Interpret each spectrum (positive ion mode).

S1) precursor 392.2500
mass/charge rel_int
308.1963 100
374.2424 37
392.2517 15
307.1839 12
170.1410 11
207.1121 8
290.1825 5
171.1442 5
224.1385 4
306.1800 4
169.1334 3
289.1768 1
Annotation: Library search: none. Tentative formulas, best first: C19H35N3NaO4+, score 0.31. RT 828 s.

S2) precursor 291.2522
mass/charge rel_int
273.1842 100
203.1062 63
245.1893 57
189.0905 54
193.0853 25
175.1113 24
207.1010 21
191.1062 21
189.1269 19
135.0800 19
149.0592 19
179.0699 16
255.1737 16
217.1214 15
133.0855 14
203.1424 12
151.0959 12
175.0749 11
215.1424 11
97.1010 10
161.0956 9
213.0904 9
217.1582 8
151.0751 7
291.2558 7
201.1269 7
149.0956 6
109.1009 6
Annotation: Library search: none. Formula: undetermined. Fragments with one fitting formula: 133.0855 C6H13O3+. RT 959 s.

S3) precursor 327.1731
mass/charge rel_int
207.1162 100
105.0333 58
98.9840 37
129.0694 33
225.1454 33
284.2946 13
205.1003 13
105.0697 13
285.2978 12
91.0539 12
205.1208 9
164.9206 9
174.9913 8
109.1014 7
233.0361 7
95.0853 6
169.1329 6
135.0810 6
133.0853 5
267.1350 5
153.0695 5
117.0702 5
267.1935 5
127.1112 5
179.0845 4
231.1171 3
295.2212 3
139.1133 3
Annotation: Tentative composition C24H23O+. RT 1088 s.
Ranked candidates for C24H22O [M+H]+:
- O=C(CC(CC=Cc1ccccc1)c1ccccc1)c1ccccc1 (in silico) (0.15)
- other (0.85)
Fragment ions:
- 91.0539: C7H7+
- 95.0853: C7H11+
- 105.0333: C7H5O+
- 105.0697: C8H9+
- 109.1014: C8H13+
- 117.0702: C9H9+
- 127.1112: C8H15O+
- 129.0694: C10H9+
- 135.0810: C9H11O+
- 153.0695: C12H9+
- 205.1003: C16H13+
- 207.1162: C16H15+

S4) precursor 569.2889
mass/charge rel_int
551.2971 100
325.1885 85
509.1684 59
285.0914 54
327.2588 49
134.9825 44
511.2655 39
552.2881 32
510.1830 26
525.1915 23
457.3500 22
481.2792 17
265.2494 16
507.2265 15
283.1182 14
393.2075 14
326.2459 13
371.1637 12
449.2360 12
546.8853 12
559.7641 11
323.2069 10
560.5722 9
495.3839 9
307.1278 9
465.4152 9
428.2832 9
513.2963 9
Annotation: Tentative composition C36H41O6+. A better scan would help confirm this. Some main peaks are unassigned, so the spectrum may be mixed. RT 840 s.

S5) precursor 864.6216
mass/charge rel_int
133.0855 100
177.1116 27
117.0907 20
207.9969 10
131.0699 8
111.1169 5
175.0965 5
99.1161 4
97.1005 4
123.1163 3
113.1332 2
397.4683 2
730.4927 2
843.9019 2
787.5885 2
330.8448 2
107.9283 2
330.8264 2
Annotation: Ion C42H90NO16+, likely [M+NH4]+ of C42H86O16; structure open. RT 1053 s.
Ranked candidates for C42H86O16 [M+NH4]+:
- CCCCCCCCCCCCOCCOCCOCCOCCOCCOCCOCCOCCOCCOCCOCCOCCOCCOCCOCCO (0.45)
- other (0.55)
Fragment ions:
- 97.1005: C7H13+
- 99.1161: C7H15+
- 111.1169: C8H15+
- 117.0907: C6H13O2+
- 131.0699: C6H11O3+
- 133.0855: C6H13O3+
- 175.0965: C8H15O4+
- 177.1116: C8H17O4+

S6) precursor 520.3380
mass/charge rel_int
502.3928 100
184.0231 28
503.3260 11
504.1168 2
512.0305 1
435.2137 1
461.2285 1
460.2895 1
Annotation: The ion is C26H51NO7P+. A better scan would help confirm this. Some main peaks are unassigned, so the spectrum may be mixed. RT 1086 s.

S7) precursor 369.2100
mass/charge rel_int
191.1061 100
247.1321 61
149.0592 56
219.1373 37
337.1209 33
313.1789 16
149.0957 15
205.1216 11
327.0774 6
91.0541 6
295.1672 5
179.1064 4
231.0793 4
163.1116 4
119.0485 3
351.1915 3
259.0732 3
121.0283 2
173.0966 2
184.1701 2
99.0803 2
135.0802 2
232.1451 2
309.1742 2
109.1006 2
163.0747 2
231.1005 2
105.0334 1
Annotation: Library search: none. Formula: undetermined. Fragments with one fitting formula: 149.0957 C10H13O+, 91.0541 C7H7+. RT 843 s.

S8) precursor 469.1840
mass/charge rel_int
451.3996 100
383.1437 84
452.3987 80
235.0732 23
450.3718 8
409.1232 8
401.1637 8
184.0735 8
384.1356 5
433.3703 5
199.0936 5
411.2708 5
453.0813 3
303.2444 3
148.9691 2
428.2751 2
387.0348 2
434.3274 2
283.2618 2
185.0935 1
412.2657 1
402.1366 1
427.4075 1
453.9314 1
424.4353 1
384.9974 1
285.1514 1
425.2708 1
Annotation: Tentative composition C26H29O8+. A better scan would help confirm this. Some main peaks are unassigned, so the spectrum may be mixed. RT 857 s.

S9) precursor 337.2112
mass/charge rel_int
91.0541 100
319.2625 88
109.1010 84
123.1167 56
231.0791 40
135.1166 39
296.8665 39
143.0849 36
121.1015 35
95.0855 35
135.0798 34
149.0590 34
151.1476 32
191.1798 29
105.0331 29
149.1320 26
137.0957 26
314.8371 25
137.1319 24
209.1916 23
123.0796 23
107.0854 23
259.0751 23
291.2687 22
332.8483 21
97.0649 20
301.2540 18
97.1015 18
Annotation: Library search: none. Formula: undetermined. Fragments with one fitting formula: 151.1476 C11H19+, 149.1320 C11H17+, 143.0849 C11H11+, 137.1319 C10H17+, 137.0957 C9H13O+, 135.1166 C10H15+, 123.1167 C9H15+, 121.1015 C9H13+, 109.1010 C8H13+, 107.0854 C8H11+, 97.1015 C7H13+, 97.0649 C6H9O+, 95.0855 C7H11+, 91.0541 C7H7+. RT 860 s.

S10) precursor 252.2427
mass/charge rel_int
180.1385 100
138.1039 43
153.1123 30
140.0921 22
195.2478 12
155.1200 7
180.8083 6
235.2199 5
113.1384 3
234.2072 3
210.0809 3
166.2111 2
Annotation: The ion is C15H30N3+. A better scan would help confirm this. Some main peaks are unassigned, so the spectrum may be mixed. RT 940 s.

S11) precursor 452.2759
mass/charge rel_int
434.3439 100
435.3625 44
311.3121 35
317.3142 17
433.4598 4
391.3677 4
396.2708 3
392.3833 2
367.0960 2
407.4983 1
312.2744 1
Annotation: The ion is C21H43NO7P+. A better scan would help confirm this. Some main peaks are unassigned, so the spectrum may be mixed. RT 1022 s.

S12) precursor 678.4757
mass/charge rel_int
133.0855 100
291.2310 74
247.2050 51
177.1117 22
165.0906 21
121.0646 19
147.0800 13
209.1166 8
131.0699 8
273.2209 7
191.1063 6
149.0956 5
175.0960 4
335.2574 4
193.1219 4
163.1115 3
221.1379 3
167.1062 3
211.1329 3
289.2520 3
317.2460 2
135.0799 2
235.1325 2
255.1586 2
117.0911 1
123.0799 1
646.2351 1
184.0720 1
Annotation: Tentatively CCCCCCCCCc1ccc(OCCOCCOCCOCCOCCOCCOCCOCCOCCOCCO)cc1 or a related isomer (C35H64O11, [M+NH4]+). Likely class: Phenol ethers. RT 991 s.
Ranked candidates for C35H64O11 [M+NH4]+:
- CCCCCCCCCc1ccc(OCCOCCOCCOCCOCCOCCOCCOCCOCCOCCO)cc1 (0.31)
- CC(C)CC(C)CC(C)c1ccc(OCCOCCOCCOCCOCCOCCOCCOCCOCCOCCO)cc1 (0.06)
- CCC(C)CCC(CC)c1ccc(OCCOCCOCCOCCOCCOCCOCCOCCOCCOCCO)cc1 (0.06)
- CCCCCCC(C)(C)c1ccc(OCCOCCOCCOCCOCCOCCOCCOCCOCCOCCO)cc1 (0.04)
- CC(C)CCCCCCc1ccc(OCCOCCOCCOCCOCCOCCOCCOCCOCCOCCO)cc1 (0.03)
- other (0.50)
Fragment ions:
- 121.0646: C8H9O+
- 131.0699: C6H11O3+
- 133.0855: C6H13O3+
- 147.0800: C10H11O+
- 149.0956: C10H13O+
- 165.0906: C10H13O2+
- 175.0960: C8H15O4+
- 177.1117: C8H17O4+
- 191.1063: C12H15O2+
- 209.1166: C12H17O3+
- 247.2050: C17H27O+
- 273.2209: C19H29O+
- 291.2310: C19H31O2+
- 335.2574: C21H35O3+

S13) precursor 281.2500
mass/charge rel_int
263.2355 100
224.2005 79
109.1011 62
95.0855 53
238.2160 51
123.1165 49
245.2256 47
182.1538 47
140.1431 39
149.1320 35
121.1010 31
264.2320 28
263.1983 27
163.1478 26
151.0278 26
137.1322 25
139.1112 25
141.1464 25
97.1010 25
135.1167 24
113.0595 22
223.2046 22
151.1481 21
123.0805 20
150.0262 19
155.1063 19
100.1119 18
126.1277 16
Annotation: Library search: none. Formula: undetermined. RT 847 s.

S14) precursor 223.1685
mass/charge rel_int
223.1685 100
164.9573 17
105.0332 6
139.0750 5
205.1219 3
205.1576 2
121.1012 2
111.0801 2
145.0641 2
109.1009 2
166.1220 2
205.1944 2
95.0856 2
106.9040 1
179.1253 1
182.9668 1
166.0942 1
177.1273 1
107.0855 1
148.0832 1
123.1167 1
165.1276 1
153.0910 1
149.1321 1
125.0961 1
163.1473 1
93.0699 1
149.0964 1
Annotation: Tentative composition C14H23O2+. RT 830 s.

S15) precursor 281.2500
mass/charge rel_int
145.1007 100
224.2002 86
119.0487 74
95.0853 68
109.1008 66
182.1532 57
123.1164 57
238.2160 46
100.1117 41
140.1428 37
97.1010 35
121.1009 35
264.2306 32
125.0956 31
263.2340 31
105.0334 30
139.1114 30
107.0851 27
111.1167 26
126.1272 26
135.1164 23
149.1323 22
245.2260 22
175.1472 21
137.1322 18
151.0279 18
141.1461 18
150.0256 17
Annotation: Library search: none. Formula: undetermined. RT 907 s.

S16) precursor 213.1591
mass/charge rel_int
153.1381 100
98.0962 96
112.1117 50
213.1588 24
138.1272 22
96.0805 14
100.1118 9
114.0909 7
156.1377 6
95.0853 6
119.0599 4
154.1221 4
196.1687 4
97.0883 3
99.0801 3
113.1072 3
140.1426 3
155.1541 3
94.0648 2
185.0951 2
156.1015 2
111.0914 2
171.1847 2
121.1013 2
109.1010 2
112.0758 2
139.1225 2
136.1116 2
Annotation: Ion C11H21N2O2+, likely [M+H]+ of C11H20N2O2; structure open. RT 916 s.
Fragment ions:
- 95.0853: C7H11+
- 96.0805: C6H10N+
- 98.0962: C6H12N+
- 100.1118: C6H14N+
- 112.1117: C7H14N+
- 114.0909: C6H12NO+ (loss of C5H9NO)
- 138.1272: C9H16N+ (loss of C2H5NO2)
- 153.1381: C9H17N2+ (loss of C2H4O2)
- 154.1221: C9H16NO+ (loss of C2H5NO)
- 156.1377: C9H18NO+ (loss of C2H3NO)
- 213.1588: C11H21N2O2+ precursor

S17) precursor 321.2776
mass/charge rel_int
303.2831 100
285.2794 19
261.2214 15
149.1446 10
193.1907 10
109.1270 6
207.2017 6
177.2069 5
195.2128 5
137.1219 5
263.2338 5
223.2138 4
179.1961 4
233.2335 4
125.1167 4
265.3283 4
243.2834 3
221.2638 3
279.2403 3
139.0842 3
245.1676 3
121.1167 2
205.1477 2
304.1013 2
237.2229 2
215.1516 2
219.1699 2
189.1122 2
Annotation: The ion is C21H37O2+. A better scan would help confirm this. Some main peaks are unassigned, so the spectrum may be mixed. RT 993 s.

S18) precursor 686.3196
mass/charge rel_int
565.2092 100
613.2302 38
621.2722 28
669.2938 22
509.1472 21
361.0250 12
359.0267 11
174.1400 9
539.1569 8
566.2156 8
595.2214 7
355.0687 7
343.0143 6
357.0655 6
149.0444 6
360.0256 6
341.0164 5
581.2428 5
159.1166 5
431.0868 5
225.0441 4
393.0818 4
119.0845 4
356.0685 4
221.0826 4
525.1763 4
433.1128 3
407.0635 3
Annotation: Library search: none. Formula: undetermined. Mass differences fit NH3 to 669.2938. RT 1078 s.

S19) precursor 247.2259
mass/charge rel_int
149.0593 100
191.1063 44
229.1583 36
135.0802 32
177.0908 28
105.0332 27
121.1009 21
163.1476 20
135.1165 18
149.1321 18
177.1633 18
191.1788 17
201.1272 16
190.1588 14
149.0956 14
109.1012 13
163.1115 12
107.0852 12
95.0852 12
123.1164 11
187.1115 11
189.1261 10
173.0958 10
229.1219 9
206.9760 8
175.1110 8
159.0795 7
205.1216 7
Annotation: Tentative composition C14H31O3+. This spectrum alone may not be enough to confirm it. RT 995 s.

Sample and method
Organism or sample type: Homo sapiens
Acquired on: LTQ Orbitrap Velos
Sample: extract: MPLEx chloroform/methanol, organic phase; material: primary human airway epithelial cells; method: lipidomics, positive mode, LTQ Orbitrap Velos, HSS T3 column; time: 48 h; treatment: mock infection
Title: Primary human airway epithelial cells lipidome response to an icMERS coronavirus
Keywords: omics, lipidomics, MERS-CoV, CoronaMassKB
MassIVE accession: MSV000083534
